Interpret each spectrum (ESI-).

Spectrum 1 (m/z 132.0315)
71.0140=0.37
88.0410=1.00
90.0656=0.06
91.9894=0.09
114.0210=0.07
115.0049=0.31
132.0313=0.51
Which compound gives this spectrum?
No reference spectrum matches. No formula scored well. Precursor loses NH3 to 115.0049, CO2 to 88.0410. Low-mass fragments fit 88.0410 C3H6NO2-, 71.0140 C3H3O2-. Retention time: 749 s. Energy setting: 53.

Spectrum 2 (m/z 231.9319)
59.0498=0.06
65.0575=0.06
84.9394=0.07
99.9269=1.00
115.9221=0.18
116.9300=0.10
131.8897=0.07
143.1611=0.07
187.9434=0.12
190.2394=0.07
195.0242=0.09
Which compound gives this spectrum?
Reads as inorganic or metal-containing ion. Retention time: 749 s. Energy setting: 53.

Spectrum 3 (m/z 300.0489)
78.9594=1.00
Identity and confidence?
[M-H]- of C8H16NO9P; a weak lead is N-Acetyl-glucosamine 1-phosphate, CC(=O)NC1C(OP(=O)(O)O)OC(CO)C(O)C1O or something close to it. Retention time: 750 s. Energy setting: 53.
Candidates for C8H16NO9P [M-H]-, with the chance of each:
  N-Acetyl-glucosamine 1-phosphate, CC(=O)NC1C(OP(=O)(O)O)OC(CO)C(O)C1O, p=0.34
  PS 2:0, CC(=O)OC(CO)COP(=O)(O)OCC(N)C(=O)O, p=0.04
  something else, p=0.62
Fragment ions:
  78.9594 O3P-

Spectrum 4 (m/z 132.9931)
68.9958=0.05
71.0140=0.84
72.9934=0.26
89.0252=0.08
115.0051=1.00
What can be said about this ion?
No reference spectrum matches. No formula scored well. Low-mass fragments fit 71.0140 C3H3O2-. The spectrum may be mixed. Retention time: 750 s. Energy setting: 53.

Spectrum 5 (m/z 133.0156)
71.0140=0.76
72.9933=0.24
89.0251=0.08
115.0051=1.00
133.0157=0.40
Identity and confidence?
Best ion formula, uncertain: C5HN4O-. A better scan would help confirm this. Retention time: 752 s. Energy setting: 53.

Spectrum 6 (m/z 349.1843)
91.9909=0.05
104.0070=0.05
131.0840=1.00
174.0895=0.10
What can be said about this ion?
Best ion formula, uncertain: C12H25N6O6-. Retention time: 756 s. Energy setting: 53.

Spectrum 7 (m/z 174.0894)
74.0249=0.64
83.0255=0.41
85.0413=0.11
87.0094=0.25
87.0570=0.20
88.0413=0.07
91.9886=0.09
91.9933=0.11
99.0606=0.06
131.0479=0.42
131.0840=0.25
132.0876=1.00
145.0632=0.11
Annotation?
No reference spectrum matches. No formula scored well. Precursor loses HNCO to 131.0840, C3H9NO2 to 83.0255. Low-mass fragments fit 87.0570 C3H7N2O-, 85.0413 C3H5N2O-, 83.0255 C3H3N2O-, 74.0249 C2H4NO2-. Retention time: 756 s. Energy setting: 53.

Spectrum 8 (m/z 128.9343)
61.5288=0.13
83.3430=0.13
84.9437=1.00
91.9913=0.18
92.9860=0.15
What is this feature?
Reads as inorganic or metal-containing ion. A better scan would help confirm this. The spectrum may be mixed. Retention time: 756 s. Energy setting: 53.

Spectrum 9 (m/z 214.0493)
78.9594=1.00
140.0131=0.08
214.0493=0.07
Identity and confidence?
Likely glycerol-3-phosphoethanolamine, NCCOP(=O)(O)OCC(O)CO (C5H14NO6P, [M-H]-). Likely class: Glycerophospholipids. Retention time: 759 s. Energy setting: 53.
Candidates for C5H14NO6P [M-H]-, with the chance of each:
  glycerol-3-phosphoethanolamine, NCCOP(=O)(O)OCC(O)CO, p=0.77
  NCCOP(=O)(O)OC(CO)CO (in silico), p=0.03
  something else, p=0.20
Fragment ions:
  78.9594 O3P- metaphosphate
  214.0493 C5H13NO6P- precursor

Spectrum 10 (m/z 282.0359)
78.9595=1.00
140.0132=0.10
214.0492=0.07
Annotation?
Likely glycerol-3-phosphoethanolamine, NCCOP(=O)(O)OCC(O)CO (C5H14NO6P, [M-H+HCOONa]-). Another ion of the same compound would help confirm this. Retention time: 762 s. Energy setting: 53.
Fragment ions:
  78.9595 O3P- metaphosphate
  214.0492 C5H13NO6P-

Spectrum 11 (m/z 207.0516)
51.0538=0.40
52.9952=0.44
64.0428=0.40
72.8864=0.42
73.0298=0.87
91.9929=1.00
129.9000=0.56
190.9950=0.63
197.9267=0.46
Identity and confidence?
Best ion formula, uncertain: C7H11O7-. A better scan would help confirm this. Much of the strong signal is not assigned to this ion. Retention time: 762 s. Energy setting: 53.

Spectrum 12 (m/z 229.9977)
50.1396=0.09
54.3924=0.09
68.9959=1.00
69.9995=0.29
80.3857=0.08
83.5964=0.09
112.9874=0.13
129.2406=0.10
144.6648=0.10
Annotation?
Best ion formula, uncertain: C4H3F6O4-. What was isolated is the M+1 isotope of that ion. Retention time: 763 s. Energy setting: 53.

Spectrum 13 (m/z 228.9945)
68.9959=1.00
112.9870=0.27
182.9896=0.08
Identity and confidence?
Best ion formula, uncertain: C4H3F6O4-. Retention time: 765 s. Energy setting: 53.
Fragment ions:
  68.9959 CF3-
  182.9896 C3HF6O2-

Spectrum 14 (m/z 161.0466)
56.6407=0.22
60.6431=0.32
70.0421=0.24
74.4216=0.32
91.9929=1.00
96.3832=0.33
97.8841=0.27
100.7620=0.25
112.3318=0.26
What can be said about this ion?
Best ion formula, uncertain: C7H5N4O-. Another ion of the same compound would help confirm this. Much of the strong signal is not assigned to this ion. Retention time: 766 s. Energy setting: 53.

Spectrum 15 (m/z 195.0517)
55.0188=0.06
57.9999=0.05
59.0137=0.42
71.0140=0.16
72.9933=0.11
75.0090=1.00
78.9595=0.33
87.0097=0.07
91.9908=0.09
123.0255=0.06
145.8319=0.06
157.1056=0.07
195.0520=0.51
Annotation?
Best ion formula, uncertain: C6H11O7-. Likely class: Organooxygen compounds. Retention time: 768 s. Energy setting: 53.
Fragment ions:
  55.0188 C3H3O-
  59.0137 C2H3O2-
  71.0140 C3H3O2-
  72.9933 C2HO3-
  75.0090 C2H3O3-
  87.0097 C3H3O3-
  195.0520 C6H11O7- precursor

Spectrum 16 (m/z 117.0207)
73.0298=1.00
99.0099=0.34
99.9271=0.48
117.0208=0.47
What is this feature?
Best ion formula, uncertain: C5HN4-. Another ion of the same compound would help confirm this. Retention time: 769 s. Energy setting: 53.

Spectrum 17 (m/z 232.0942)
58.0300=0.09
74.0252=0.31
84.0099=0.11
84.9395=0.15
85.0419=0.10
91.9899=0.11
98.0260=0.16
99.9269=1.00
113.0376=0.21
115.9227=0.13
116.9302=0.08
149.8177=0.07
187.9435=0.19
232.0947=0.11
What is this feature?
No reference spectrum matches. No formula scored well. Low-mass fragments fit 74.0252 C2H4NO2-, 58.0300 C2H4NO-. The spectrum may be mixed. Retention time: 769 s. Energy setting: 53.

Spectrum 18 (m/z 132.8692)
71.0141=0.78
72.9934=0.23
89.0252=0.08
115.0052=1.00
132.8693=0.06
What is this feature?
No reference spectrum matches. No formula scored well. The spectrum may be mixed. Retention time: 772 s. Energy setting: 53.

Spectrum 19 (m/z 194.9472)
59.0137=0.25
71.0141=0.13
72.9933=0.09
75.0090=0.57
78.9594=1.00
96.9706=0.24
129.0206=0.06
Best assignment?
Likely salt cluster ion: C2H5O6PK-. The spectrum may be mixed. Retention time: 772 s. Energy setting: 53.

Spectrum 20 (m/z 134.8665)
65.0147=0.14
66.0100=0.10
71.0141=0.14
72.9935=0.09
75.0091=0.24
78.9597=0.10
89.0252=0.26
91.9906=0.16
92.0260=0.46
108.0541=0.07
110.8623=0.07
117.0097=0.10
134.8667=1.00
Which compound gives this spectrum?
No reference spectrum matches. No formula scored well. The spectrum may be mixed. Retention time: 772 s. Energy setting: 53.

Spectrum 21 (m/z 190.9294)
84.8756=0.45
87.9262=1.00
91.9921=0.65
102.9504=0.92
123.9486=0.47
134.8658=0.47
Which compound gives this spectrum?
Reads as inorganic or metal-containing ion. Retention time: 773 s. Energy setting: 53.

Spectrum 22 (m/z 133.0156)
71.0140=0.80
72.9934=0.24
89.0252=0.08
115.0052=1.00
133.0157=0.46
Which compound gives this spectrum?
Best ion formula, uncertain: C5HN4O-. A better scan would help confirm this. Retention time: 775 s. Energy setting: 53.

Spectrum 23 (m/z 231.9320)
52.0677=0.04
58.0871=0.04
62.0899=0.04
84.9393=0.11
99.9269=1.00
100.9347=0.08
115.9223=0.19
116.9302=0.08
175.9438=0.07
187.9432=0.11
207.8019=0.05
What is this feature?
Reads as inorganic or metal-containing ion. Retention time: 775 s. Energy setting: 53.

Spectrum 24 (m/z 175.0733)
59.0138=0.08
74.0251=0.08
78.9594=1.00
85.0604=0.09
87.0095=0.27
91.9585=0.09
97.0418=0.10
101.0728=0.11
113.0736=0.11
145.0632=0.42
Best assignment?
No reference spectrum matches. No formula scored well. Precursor loses CH2O to 145.0632, C2H2O3 to 101.0728. Low-mass fragments fit 74.0251 C2H4NO2-, 59.0138 C2H3O2-. Retention time: 775 s. Energy setting: 53.

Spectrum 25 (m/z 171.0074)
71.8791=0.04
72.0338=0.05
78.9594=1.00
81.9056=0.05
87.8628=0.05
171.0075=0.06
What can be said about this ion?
Reads as inorganic or metal-containing ion. Retention time: 776 s. Energy setting: 53.

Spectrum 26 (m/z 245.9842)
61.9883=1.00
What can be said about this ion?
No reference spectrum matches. Ranked ion formulas (unconfirmed): C4H9NO7PS- (score 0.24, explains 75%). Retention time: 778 s. Energy setting: 53.

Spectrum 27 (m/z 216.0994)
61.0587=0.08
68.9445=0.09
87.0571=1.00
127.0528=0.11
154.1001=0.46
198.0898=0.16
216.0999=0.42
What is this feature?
[M-H]- of C8H15N3O4; a weak lead is Alanyl-l-glutamine, CC(N)C(=O)NC(CCC(N)=O)C(=O)O or something close to it. A better scan would help confirm this. Retention time: 778 s. Energy setting: 53.
Candidates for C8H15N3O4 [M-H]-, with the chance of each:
  Alanyl-l-glutamine, CC(N)C(=O)NC(CCC(N)=O)C(=O)O, p=0.52
  something else, p=0.48
Fragment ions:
  87.0571 C3H7N2O-
  216.0999 C8H14N3O4- precursor

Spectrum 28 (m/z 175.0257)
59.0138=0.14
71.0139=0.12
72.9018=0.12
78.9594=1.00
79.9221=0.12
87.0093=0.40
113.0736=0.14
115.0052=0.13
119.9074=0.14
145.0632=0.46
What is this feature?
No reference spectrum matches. No formula scored well. Low-mass fragments fit 87.0093 C3H3O3-, 71.0139 C3H3O2-, 59.0138 C2H3O2-. The spectrum may be mixed. Retention time: 779 s. Energy setting: 53.

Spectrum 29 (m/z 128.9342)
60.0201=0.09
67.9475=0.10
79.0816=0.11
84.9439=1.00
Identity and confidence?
Reads as inorganic or metal-containing ion. The spectrum may be mixed. Retention time: 781 s. Energy setting: 53.

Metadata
MS platform: Thermo Q Exactive Orbitrap
Preparation in this study: Duodenal content extracted with acetone/acetonitrile/methanol with amino acid internal standards; HILIC (ZIC-HILIC) LC-MS/MS on Q Exactive Orbitrap, polarity switching, data-dependent MS2; QC-based normalization.
This injection: run type: pooled QC; material: Duodenum; chromatography: HILIC; Merck SeQuant ZIC-HILIC (150 x 2.1 mm, 5 µm)
Study: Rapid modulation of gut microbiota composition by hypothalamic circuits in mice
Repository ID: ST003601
